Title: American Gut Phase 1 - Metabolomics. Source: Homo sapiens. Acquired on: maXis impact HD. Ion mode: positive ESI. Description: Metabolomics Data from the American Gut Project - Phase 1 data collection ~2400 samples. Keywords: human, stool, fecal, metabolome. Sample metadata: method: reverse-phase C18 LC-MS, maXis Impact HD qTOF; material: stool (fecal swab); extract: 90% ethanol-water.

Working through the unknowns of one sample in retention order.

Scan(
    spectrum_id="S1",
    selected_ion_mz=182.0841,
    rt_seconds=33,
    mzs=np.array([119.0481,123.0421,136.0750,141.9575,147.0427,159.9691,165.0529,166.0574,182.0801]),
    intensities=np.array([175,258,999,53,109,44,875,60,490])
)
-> Best ion formula, uncertain: C6H16NO3S+. Another ion of the same compound would help confirm this.

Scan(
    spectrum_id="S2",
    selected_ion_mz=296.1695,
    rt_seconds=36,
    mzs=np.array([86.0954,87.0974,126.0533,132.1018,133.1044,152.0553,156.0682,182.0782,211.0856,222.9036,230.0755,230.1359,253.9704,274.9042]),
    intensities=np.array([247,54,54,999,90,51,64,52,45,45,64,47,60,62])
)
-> Small ions: 132.1018 C6H14NO2+, 86.0954 C5H12N+. Candidate ion formulas, none certain: C12H26NO7+ 0.34.

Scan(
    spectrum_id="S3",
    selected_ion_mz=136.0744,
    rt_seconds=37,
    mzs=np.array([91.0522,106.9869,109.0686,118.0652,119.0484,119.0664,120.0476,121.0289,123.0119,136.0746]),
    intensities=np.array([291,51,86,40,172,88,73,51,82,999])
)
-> Precursor loses NH3 to 119.0484, CH3NO to 91.0522. Small ions: 118.0652 C8H8N+.

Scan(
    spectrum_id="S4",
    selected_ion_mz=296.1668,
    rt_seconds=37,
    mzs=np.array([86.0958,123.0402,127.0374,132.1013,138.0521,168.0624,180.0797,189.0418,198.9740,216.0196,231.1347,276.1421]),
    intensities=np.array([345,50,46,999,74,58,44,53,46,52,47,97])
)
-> Small ions: 132.1013 C6H14NO2+, 86.0958 C5H12N+. Candidate ion formulas, none certain: C16H26NO2S+ 0.11.

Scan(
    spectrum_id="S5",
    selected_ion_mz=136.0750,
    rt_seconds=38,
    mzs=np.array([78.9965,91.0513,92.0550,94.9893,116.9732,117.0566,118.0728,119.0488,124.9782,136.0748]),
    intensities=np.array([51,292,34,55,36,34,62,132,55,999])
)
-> The ion is C8H10NO+. A better scan would help confirm this.

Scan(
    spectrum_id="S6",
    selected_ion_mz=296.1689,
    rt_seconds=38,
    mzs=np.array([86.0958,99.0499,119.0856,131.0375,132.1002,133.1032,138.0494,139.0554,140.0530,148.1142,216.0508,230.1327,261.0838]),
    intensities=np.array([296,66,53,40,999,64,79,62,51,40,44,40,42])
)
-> Small ions: 119.0856 C9H11+, 86.0958 C5H12N+. Candidate ion formulas, none certain: C16H26NO2S+ 0.15.

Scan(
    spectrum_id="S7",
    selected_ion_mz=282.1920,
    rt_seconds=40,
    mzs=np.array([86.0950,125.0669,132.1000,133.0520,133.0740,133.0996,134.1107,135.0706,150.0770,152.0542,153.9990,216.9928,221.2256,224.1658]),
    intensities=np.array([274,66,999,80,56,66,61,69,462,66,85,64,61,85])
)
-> Best ion formula, uncertain: C12H28NO6+. A better scan would help confirm this.

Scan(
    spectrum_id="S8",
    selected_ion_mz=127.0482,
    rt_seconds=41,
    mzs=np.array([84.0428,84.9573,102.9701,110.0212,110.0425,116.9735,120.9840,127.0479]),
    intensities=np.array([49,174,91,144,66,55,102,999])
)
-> Reads as inorganic or metal-containing ion. A better scan would help confirm this.

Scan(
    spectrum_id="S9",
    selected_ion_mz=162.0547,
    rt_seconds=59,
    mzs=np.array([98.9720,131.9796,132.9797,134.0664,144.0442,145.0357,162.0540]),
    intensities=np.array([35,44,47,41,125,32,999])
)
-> Likely formula C9H7NO2 ([M+H]+, ion C9H8NO2+).

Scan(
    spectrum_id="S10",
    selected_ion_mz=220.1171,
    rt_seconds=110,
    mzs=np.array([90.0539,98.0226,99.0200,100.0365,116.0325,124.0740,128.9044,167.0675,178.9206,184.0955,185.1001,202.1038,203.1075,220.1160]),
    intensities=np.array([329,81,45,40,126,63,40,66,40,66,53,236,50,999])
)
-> The ion is C9H18NO5+. A better scan would help confirm this.

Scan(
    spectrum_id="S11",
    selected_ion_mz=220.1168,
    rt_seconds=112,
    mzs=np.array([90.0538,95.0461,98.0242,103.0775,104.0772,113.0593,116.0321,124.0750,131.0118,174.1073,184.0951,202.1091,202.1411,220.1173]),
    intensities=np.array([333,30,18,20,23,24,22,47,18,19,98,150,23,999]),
    label=["C3H8NO2+","","","","","C6H9O2+","","C7H10NO+ loss of C2H8O4","","","C9H14NO3+ loss of 2 H2O","","","precursor"]
)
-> [M+H]+ of C9H17NO5, probably pantothenic acid, CC(C)(CO)C(O)C(=O)NCCC(=O)O. Class: Organooxygen compounds. A better scan would help confirm this.
Possible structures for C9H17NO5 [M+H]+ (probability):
pantothenic acid, CC(C)(CO)C(O)C(=O)NCCC(=O)O, p=84%
none of these, p=16%

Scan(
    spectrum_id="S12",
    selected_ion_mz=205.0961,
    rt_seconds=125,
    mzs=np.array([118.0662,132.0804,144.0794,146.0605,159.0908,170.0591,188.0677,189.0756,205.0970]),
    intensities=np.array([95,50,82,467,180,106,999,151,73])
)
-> The ion is C11H13N2O2+. A better scan would help confirm this.

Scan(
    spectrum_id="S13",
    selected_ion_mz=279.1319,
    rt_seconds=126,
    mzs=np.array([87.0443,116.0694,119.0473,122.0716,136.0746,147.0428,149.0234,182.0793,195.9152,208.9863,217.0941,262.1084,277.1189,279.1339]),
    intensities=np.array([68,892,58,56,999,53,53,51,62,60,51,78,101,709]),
    label=["C4H7O2+","C5H10NO2+","","","C8H10NO+","C9H7O2+","C8H5O3+","C9H12NO3+ loss of C5H7NO","","","","","","precursor"]
)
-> [M+H]+ of C14H18N2O4; a weak lead is tyrosyl-proline, NC(Cc1ccc(O)cc1)C(=O)N1CCCC1C(=O)O or something close to it. Class: Carboxylic acids and derivatives. A better scan would help confirm this.
Possible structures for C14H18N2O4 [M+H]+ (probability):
tyrosyl-proline, NC(Cc1ccc(O)cc1)C(=O)N1CCCC1C(=O)O, p=31%
none of these, p=69%

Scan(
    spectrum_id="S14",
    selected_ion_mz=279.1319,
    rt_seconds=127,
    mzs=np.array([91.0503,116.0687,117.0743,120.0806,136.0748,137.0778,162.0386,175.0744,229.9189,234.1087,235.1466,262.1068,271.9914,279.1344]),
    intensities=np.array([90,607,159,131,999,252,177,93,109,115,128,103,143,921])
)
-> Best ion formula, uncertain: C14H19N2O4+. A better scan would help confirm this.

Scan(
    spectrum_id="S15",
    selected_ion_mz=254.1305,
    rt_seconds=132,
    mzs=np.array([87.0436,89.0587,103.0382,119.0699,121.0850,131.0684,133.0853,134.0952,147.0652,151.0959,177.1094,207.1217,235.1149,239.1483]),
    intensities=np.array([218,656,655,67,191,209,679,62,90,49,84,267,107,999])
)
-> Small ions: 134.0952 C9H12N+.

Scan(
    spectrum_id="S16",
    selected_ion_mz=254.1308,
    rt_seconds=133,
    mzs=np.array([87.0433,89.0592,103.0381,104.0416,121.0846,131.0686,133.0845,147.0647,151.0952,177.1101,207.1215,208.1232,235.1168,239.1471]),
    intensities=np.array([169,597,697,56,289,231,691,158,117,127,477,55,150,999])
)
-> Unknown.

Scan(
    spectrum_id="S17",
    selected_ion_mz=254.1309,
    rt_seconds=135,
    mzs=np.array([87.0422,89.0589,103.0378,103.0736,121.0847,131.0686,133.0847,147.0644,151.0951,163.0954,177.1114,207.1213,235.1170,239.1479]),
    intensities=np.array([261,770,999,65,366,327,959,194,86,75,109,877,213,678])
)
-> Not annotated.

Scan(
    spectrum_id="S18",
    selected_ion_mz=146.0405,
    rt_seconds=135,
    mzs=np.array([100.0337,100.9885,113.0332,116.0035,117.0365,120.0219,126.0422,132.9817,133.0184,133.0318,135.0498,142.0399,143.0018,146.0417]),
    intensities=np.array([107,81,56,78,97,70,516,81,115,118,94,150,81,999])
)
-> Precursor loses CH2O2 to 100.0337.

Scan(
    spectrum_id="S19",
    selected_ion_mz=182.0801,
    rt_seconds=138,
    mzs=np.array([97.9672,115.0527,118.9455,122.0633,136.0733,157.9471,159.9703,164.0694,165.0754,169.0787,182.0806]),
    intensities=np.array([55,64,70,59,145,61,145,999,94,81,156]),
    label=["","","","","","","","C9H10NO2+ loss of H2O","","","precursor"]
)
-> Likely formula C9H11NO3 ([M+H]+, ion C9H12NO3+). A better scan would help confirm this.

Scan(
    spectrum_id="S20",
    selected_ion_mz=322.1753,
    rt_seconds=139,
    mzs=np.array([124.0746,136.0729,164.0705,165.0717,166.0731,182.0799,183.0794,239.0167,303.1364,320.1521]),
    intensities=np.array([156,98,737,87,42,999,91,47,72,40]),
    label=["C7H10NO+","","C9H10NO2+","","","C9H12NO3+","C13H11O+","","",""]
)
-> Best ion formula, uncertain: C16H24N3O4+.

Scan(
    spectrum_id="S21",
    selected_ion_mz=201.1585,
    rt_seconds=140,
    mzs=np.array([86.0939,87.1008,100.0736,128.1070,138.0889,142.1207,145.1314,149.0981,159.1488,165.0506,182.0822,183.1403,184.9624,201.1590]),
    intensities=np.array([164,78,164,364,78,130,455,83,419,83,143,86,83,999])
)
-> Best ion formula, uncertain: C10H21N2O2+.

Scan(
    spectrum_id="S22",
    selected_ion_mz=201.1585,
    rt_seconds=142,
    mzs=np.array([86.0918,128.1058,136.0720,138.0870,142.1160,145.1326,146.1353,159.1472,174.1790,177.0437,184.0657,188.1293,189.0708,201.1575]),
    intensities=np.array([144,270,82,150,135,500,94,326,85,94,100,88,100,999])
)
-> Best ion formula, uncertain: C10H21N2O2+.

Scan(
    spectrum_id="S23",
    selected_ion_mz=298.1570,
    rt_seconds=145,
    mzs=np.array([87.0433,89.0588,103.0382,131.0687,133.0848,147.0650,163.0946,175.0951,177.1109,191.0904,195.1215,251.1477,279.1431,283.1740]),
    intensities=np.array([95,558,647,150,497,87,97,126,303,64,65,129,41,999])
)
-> Small ions: 89.0588 C4H9O2+, 87.0433 C4H7O2+.

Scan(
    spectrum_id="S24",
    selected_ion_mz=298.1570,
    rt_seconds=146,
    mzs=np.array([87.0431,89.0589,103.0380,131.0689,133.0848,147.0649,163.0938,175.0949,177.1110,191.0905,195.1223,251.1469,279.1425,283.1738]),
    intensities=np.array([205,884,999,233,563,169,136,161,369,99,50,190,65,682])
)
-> Small ions: 89.0589 C4H9O2+, 87.0431 C4H7O2+.

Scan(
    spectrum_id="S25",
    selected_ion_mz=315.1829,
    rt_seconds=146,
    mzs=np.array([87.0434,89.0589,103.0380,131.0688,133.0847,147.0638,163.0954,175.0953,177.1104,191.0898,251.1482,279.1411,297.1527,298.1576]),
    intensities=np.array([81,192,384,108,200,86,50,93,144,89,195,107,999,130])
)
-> Reads as magnesium adduct ion (MgC15H31O3S+).

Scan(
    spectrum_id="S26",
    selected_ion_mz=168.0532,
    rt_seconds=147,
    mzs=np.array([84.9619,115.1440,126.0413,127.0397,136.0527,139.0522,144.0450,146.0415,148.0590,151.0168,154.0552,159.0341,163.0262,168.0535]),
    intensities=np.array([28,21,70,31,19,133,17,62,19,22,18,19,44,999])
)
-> Precursor loses C2H2O to 126.0413.

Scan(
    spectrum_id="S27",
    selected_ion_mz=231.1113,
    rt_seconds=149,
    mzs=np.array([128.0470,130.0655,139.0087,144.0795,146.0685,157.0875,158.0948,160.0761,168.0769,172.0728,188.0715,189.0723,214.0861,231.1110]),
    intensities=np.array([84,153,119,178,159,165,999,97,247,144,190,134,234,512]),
    label=["","","","C10H10N+ loss of C3H5NO2","","C11H11N+•","C11H12N+ loss of C2H3NO2","","","","","","C13H12NO2+ loss of NH3","precursor"]
)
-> [M+H]+ of C13H14N2O2, probably Tetrahydroharman-3-carboxylic acid, CC1NC(C(=O)O)Cc2c1[nH]c1ccccc21. Class: Harmala alkaloids. A better scan would help confirm this.
Possible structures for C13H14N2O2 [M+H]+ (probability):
Tetrahydroharman-3-carboxylic acid, CC1NC(C(=O)O)Cc2c1[nH]c1ccccc21, p=73%
none of these, p=27%

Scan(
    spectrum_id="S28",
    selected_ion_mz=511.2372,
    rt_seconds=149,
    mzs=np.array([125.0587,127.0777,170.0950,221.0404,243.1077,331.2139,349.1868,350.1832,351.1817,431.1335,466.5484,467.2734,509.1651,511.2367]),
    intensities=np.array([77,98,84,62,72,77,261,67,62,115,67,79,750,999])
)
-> Best ion formula, uncertain: C20H40NaO13+. Another ion of the same compound would help confirm this.

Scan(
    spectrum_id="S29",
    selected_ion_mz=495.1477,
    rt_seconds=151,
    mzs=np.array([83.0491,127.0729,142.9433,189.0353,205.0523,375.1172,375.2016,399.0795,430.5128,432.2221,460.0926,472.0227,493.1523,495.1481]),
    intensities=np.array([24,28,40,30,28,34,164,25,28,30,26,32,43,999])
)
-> Small ions: 83.0491 C5H7O+.
